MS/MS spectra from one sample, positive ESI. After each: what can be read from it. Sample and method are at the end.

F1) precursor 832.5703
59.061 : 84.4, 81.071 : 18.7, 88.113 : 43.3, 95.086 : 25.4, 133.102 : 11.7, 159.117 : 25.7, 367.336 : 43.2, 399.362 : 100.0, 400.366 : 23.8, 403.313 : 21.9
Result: Small ions: 159.117 C12H15+, 133.102 C10H13+, 95.086 C7H11+, 88.113 C5H14N+, 81.071 C6H9+, 59.061 C2H7N2+. RT = 12.4 min

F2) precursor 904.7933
67.055 : 49.0 C5H7+, 81.071 : 64.8 C6H9+, 93.070 : 50.2 C7H9+, 95.086 : 64.2 C7H11+, 121.101 : 38.9 C9H13+, 261.221 : 100.0 C18H29O+, 573.488 : 50.6 C37H65O4+, 577.520 : 50.6 C37H69O4+, 599.504 : 61.3, 855.744 : 43.8 C55H99O6+ (CH7NO lost)
Result: Likely formula C56H102O7 ([M+NH4]+, ion C56H106NO7+). Estimated probability 0.83. RT = 12.4 min

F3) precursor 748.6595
59.061 : 9.4, 81.071 : 15.7 C6H9+, 95.086 : 17.1 C7H11+, 109.102 : 14.8 C8H13+, 135.117 : 14.2 C10H15+, 147.117 : 20.0 C11H15+, 161.133 : 16.3 C12H17+, 367.336 : 11.8 C27H43+, 369.352 : 100.0 C27H45+, 370.355 : 19.6
Result: Tentatively the lipid CE 23:4;O (C50H82O3, [M+NH4]+). Estimated probability 0.71. RT = 12.4 min

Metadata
Source: Homo sapiens
Study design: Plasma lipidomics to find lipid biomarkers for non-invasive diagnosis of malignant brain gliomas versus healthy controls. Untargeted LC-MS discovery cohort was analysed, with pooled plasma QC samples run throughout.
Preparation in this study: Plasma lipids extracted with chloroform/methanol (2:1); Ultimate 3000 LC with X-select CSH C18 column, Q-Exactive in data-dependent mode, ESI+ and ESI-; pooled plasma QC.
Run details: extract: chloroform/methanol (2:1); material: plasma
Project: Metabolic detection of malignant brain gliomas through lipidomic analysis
